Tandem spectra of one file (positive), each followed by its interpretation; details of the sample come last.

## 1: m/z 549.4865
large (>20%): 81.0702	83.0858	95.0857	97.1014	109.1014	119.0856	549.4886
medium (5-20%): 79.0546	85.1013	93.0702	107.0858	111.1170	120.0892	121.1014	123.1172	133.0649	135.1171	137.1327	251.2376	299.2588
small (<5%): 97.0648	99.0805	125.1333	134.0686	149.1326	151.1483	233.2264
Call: C35H65O4+; most likely C35H66O5 as [M+H-H2O]+. No structure assigned. Likely class: Glycerolipids. Estimated probability 0.89. RT 337 s.

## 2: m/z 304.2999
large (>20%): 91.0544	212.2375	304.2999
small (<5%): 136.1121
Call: C21H38N+; most likely C21H38N as [M]+. No structure assigned. Likely class: Benzene and substituted derivatives. Estimated probability 0.87. RT 337 s.
Possible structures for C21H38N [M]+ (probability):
  Benzododecinium, CCCCCCCCCCCC[N+](C)(C)Cc1ccccc1 0.30
  benzyl-dodecan-2-yl-dimethylazanium, CCCCCCCCCCC(C)[N+](C)(C)Cc1ccccc1 0.05
  something else 0.65

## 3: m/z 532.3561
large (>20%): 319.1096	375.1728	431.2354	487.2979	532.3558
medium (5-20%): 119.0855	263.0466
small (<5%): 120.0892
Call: Losses from the precursor: C2H7N to 487.2979. Small ions: 119.0855 C9H11+. Ranked ion formulas (unconfirmed): C31H51NO4P+ (80% of fragment height). The first would be C31H50NO4P as [M+H]+. RT 339 s.

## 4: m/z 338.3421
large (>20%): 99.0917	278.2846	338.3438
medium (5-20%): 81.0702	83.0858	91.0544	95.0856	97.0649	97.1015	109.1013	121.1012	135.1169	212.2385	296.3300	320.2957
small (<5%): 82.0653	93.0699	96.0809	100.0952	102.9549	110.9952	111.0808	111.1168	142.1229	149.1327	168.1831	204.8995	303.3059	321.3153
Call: C22H44NO+; most likely C22H43NO as [M+H]+. No structure assigned. Estimated probability 0.87. RT 339 s.

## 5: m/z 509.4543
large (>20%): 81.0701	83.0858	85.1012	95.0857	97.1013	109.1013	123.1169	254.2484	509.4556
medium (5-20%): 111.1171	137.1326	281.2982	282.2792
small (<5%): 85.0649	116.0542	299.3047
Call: Best ion formula, uncertain: C32H61O4+. Estimated probability 0.81. RT 339 s.

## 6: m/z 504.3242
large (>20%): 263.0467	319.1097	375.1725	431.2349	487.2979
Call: Losses from the precursor: NH3 to 487.2979. [M+NH4]+ of C29H43O4P; best candidate, uncertain: CC(C)(C)c1cc2c(c(C(C)(C)C)c1)OP(=O)(O)Oc1c(cc(C(C)(C)C)cc1C(C)(C)C)C2. Estimated probability 0.63. RT 340 s.
Possible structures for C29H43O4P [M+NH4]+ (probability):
  CC(C)(C)c1cc2c(c(C(C)(C)C)c1)OP(=O)(O)Oc1c(cc(C(C)(C)C)cc1C(C)(C)C)C2 0.63
  something else 0.37

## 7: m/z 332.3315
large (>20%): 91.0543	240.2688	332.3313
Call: [M]+ of C23H42N; a weak lead is Benzyl-dimethyl-tetradecylammonium, CCCCCCCCCCCCCC[N+](C)(C)Cc1ccccc1 or something close to it. Likely class: Benzene and substituted derivatives. Estimated probability 0.66. RT 348 s.
Possible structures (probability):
  Benzyl-dimethyl-tetradecylammonium, CCCCCCCCCCCCCC[N+](C)(C)Cc1ccccc1 as [M]+ 0.66
  Piptamine(antibiotic), CCCCCCCCCCCCCCCN(C)Cc1ccccc1 as [M+H]+ 0.04
  N-benzylhexadecan-1-amine, CCCCCCCCCCCCCCCCNCc1ccccc1 as [M+H]+ 0.03
  something else 0.27

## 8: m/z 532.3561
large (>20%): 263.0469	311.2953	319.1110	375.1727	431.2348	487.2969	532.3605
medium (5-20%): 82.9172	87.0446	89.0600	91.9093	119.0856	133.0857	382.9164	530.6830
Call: Losses from the precursor: C2H7N to 487.2969. Small ions: 119.0856 C9H11+, 89.0600 C4H9O2+, 87.0446 C4H7O2+. Ranked ion formulas (unconfirmed): C31H51NO4P+ (84% of fragment height). The first would be C31H50NO4P as [M+H]+. RT 351 s.

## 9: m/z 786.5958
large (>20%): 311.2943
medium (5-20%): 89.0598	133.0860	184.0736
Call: [M+NH4]+ of C40H80O13; a weak lead is CCCCCCCCCCCCCCCCCC(=O)OCCOCCOCCOCCOCCOCCOCCOCCOCCOCCOCCO or something close to it. Likely class: Fatty Acyls. Estimated probability 0.67. RT 356 s.
Possible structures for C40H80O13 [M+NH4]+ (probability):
  CCCCCCCCCCCCCCCCCC(=O)OCCOCCOCCOCCOCCOCCOCCOCCOCCOCCOCCO 0.67
  something else 0.33

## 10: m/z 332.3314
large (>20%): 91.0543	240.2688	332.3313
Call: [M]+ of C23H42N; a weak lead is Benzyl-dimethyl-tetradecylammonium, CCCCCCCCCCCCCC[N+](C)(C)Cc1ccccc1 or something close to it. Likely class: Benzene and substituted derivatives. Estimated probability 0.66. RT 359 s.
Possible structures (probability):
  Benzyl-dimethyl-tetradecylammonium, CCCCCCCCCCCCCC[N+](C)(C)Cc1ccccc1 as [M]+ 0.66
  Piptamine(antibiotic), CCCCCCCCCCCCCCCN(C)Cc1ccccc1 as [M+H]+ 0.03
  N-benzylhexadecan-1-amine, CCCCCCCCCCCCCCCCNCc1ccccc1 as [M+H]+ 0.03
  something else 0.28

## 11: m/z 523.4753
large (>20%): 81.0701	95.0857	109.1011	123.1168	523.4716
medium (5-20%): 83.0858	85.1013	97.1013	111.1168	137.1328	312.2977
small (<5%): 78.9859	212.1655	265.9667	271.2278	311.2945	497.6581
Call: Best ion formula, uncertain: C33H63O4+. Estimated probability 0.66. RT 359 s.

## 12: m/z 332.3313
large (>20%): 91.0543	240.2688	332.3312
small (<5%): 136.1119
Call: [M]+ of C23H42N; a weak lead is Benzyl-dimethyl-tetradecylammonium, CCCCCCCCCCCCCC[N+](C)(C)Cc1ccccc1 or something close to it. Likely class: Benzene and substituted derivatives. Estimated probability 0.60. RT 375 s.
Possible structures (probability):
  Benzyl-dimethyl-tetradecylammonium, CCCCCCCCCCCCCC[N+](C)(C)Cc1ccccc1 as [M]+ 0.60
  Piptamine(antibiotic), CCCCCCCCCCCCCCCN(C)Cc1ccccc1 as [M+H]+ 0.03
  something else 0.37

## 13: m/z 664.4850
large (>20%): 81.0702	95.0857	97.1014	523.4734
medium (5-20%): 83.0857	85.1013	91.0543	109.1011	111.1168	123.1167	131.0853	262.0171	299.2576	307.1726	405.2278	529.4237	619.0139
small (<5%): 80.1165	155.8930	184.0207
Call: Small ions: 123.1167 C9H15+, 109.1011 C8H13+, 97.1014 C7H13+, 95.0857 C7H11+, 91.0543 C7H7+, 85.1013 C6H13+, 83.0857 C6H11+, 81.0702 C6H9+. RT 380 s.

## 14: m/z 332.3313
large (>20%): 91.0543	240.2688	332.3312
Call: [M]+ of C23H42N; a weak lead is Benzyl-dimethyl-tetradecylammonium, CCCCCCCCCCCCCC[N+](C)(C)Cc1ccccc1 or something close to it. Estimated probability 0.60. RT 380 s.
Possible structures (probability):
  Benzyl-dimethyl-tetradecylammonium, CCCCCCCCCCCCCC[N+](C)(C)Cc1ccccc1 as [M]+ 0.60
  Piptamine(antibiotic), CCCCCCCCCCCCCCCN(C)Cc1ccccc1 as [M+H]+ 0.03
  something else 0.37

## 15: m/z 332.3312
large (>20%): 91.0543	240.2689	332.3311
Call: [M]+ of C23H42N; a weak lead is Benzyl-dimethyl-tetradecylammonium, CCCCCCCCCCCCCC[N+](C)(C)Cc1ccccc1 or something close to it. Likely class: Benzene and substituted derivatives. Estimated probability 0.60. RT 385 s.
Possible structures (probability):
  Benzyl-dimethyl-tetradecylammonium, CCCCCCCCCCCCCC[N+](C)(C)Cc1ccccc1 as [M]+ 0.60
  N-benzylhexadecan-1-amine, CCCCCCCCCCCCCCCCNCc1ccccc1 as [M+H]+ 0.04
  Piptamine(antibiotic), CCCCCCCCCCCCCCCN(C)Cc1ccccc1 as [M+H]+ 0.04
  something else 0.32

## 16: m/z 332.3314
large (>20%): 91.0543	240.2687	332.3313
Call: [M]+ of C23H42N; a weak lead is Benzyl-dimethyl-tetradecylammonium, CCCCCCCCCCCCCC[N+](C)(C)Cc1ccccc1 or something close to it. Likely class: Benzene and substituted derivatives. Estimated probability 0.61. RT 390 s.
Possible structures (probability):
  Benzyl-dimethyl-tetradecylammonium, CCCCCCCCCCCCCC[N+](C)(C)Cc1ccccc1 as [M]+ 0.61
  Piptamine(antibiotic), CCCCCCCCCCCCCCCN(C)Cc1ccccc1 as [M+H]+ 0.03
  N-benzylhexadecan-1-amine, CCCCCCCCCCCCCCCCNCc1ccccc1 as [M+H]+ 0.03
  something else 0.33

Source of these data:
Species: Bacillus cereus
Acquired on: Q Exactive
Preparation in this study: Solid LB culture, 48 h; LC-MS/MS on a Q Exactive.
Sample metadata: medium: LB agar; genotype: eps mutant; time: 48 h; strain: AH187
Project: Baccereus
Tags: Bacillus cereus mutants
Repository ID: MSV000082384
